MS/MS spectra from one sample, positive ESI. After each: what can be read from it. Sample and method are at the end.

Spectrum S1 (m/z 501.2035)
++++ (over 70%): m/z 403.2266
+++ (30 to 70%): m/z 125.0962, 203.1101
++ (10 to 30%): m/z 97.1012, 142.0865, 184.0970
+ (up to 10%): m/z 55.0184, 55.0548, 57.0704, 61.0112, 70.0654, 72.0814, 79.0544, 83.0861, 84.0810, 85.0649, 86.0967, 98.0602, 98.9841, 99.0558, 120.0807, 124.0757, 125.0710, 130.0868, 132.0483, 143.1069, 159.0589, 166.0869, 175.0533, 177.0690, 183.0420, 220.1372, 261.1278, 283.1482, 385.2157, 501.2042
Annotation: Mass differences fit H3PO4 to 403.2266. Small ions: 143.1069 C8H15O2+, 142.0865 C7H12NO2+, 125.0962 C8H13O+, 97.1012 C7H13+. No confident formula. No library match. RT 221 s.

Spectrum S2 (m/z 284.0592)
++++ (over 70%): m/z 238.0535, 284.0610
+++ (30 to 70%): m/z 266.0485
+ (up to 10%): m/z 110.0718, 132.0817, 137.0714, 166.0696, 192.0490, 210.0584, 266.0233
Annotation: Mass differences fit H2O to 266.0485, CH2O2 to 238.0535. Candidate ion formulas, none certain: C12H14NO5S+ 0.51. If right, neutral C12H13NO5S, [M+H]+. Assuming C12H14NO5S+: main product ions: 266.0485 C12H12NO4S+, 238.0535 C11H12NO3S+, 210.0584 C10H12NO2S+. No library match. RT 229 s.

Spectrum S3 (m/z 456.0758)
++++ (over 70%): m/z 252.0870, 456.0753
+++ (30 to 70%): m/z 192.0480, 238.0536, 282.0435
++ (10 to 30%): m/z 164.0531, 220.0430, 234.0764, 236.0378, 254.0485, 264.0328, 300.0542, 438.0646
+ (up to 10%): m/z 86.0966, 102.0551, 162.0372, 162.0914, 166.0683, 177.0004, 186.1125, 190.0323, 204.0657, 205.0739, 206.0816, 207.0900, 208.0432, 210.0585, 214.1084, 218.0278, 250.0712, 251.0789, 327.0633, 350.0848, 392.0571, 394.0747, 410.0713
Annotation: Mass differences fit H2O to 438.0646. Candidate ion formulas, none certain: C22H18NO8S+ 0.54. Assuming C22H18NO8S+: fragment formulas: 438.0646 C22H16NO7S+, 282.0435 C12H12NO5S+, 264.0328 C12H10NO4S+, 254.0485 C11H12NO4S+, 238.0536 C11H12NO3S+, 236.0378 C11H10NO3S+, 234.0764 C12H12NO4+, 220.0430 C11H10NO2S+, 210.0585 C10H12NO2S+, 206.0816 C11H12NO3+, 192.0480 C10H10NOS+, 164.0531 C9H10NS+. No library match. RT 230 s.

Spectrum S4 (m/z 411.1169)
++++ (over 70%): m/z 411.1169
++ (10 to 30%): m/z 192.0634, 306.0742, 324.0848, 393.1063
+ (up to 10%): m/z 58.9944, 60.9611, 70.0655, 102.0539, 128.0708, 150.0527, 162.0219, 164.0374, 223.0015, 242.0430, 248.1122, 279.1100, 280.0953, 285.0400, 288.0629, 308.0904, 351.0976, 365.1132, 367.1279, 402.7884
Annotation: Tentative composition C19H20N2NaO7+. This ion alone may not settle the call. RT 250 s.
Annotated peaks: 70.0655 C4H8N+; 128.0708 C6H10NO2+; 150.0527 C6H9NNaO2+; 192.0634 C8H11NNaO3+; 242.0430 C11H9NNaO4+; 279.1100 C15H16N2NaO2+; 280.0953 C15H15NNaO3+; 285.0400 C15H9O6+; 288.0629 C16H11NNaO3+; 306.0742 C16H13NNaO4+; 308.0904 C16H15NNaO4+; 324.0848 C16H15NNaO5+ loss of C3H5NO2; 351.0976 C19H15N2O5+ loss of H5NaO2; 367.1279 C18H20N2NaO5+ loss of CO2; 393.1063 C19H18N2NaO6+ loss of H2O; 411.1169 precursor

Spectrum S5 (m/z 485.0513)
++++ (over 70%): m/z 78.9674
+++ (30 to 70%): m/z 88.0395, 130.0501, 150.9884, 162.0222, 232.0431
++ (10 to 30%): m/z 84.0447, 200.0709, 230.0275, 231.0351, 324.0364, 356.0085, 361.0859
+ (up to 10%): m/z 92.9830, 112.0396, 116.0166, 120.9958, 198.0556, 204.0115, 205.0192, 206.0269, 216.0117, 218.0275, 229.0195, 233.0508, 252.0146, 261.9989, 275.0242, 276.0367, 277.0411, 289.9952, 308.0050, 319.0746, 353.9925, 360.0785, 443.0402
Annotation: Mass differences fit C5H7NO3 to 356.0085. Small ions: 130.0501 C5H8NO3+, 112.0396 C5H6NO2+, 88.0395 C3H6NO2+, 84.0447 C4H6NO+. No confident formula. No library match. RT 256 s.

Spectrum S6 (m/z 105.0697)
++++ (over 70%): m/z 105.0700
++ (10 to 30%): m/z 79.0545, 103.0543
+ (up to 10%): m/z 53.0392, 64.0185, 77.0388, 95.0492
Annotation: Ion formula C8H9+; adduct and structure open. RT 303 s.

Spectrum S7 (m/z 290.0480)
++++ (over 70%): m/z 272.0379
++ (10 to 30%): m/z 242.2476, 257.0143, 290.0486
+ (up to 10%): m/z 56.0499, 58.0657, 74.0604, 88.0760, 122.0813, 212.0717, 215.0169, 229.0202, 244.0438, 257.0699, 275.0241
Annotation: C14H12NO4S+; most likely C14H11NO4S as [M+H]+. No structure assigned. RT 305 s.
Annotated peaks: 212.0717 C13H10NO2+ loss of CH2O2S; 257.0143 C13H7NO3S+•; 272.0379 C14H10NO3S+ loss of H2O; 290.0486 precursor

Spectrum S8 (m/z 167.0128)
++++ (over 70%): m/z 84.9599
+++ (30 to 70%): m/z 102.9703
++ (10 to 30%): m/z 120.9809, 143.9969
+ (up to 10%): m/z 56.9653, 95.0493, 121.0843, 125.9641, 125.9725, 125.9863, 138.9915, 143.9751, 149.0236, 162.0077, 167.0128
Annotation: Reads as inorganic or metal-containing ion. RT 458 s.

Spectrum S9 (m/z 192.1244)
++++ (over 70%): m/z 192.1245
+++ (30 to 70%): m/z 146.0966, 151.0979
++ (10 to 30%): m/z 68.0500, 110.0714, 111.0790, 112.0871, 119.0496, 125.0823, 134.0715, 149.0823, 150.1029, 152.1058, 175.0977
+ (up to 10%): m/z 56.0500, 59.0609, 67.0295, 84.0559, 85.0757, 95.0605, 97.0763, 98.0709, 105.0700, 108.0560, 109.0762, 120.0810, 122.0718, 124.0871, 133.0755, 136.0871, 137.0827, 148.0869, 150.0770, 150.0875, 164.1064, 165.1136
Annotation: Ion formula C9H14N5+; adduct and structure open. RT 651 s.
Annotated peaks: 56.0500 C3H6N+; 59.0609 C2H7N2+; 67.0295 C3H3N2+; 68.0500 C4H6N+; 84.0559 C3H6N3+; 85.0757 C4H9N2+; 95.0605 C5H7N2+ loss of C4H7N3; 97.0763 C5H9N2+ loss of C4H5N3; 98.0709 C4H8N3+ loss of C5H6N2; 108.0560 C5H6N3+ loss of C4H8N2; 109.0762 C6H9N2+ loss of C3H5N3; 110.0714 C5H8N3+ loss of C4H6N2; 112.0871 C5H10N3+ loss of C4H4N2; 122.0718 C6H8N3+ loss of C3H6N2; 124.0871 C6H10N3+ loss of C3H4N2; 125.0823 C5H9N4+ loss of C4H5N; 133.0755 C8H9N2+ loss of CH5N3; 134.0715 C7H8N3+ loss of C2H6N2; 136.0871 C7H10N3+ loss of C2H4N2; 137.0827 C6H9N4+ loss of C3H5N; 148.0869 C8H10N3+ loss of CH4N2; 149.0823 C7H9N4+ loss of C2H5N; 150.0770 C6H8N5+ loss of C3H6; 150.1029 C8H12N3+ loss of CH2N2; 151.0979 C7H11N4+ loss of C2H3N; 152.1058 C7H12N4+•; 164.1064 C8H12N4+•; 165.1136 C8H13N4+ loss of HCN; 175.0977 C9H11N4+ loss of NH3; 192.1245 precursor

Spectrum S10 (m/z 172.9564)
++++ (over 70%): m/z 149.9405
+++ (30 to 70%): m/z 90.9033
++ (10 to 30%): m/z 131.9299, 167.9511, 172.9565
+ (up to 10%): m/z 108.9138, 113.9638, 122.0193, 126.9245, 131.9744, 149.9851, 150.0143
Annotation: Reads as inorganic or metal-containing ion. RT 722 s.

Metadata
Species named by the depositors: Bacteria
Acquired on: Q Exactive
Sample metadata: strain: JB182; treatment: iron added
Dataset: Cheese culture extracts 20190516
MassIVE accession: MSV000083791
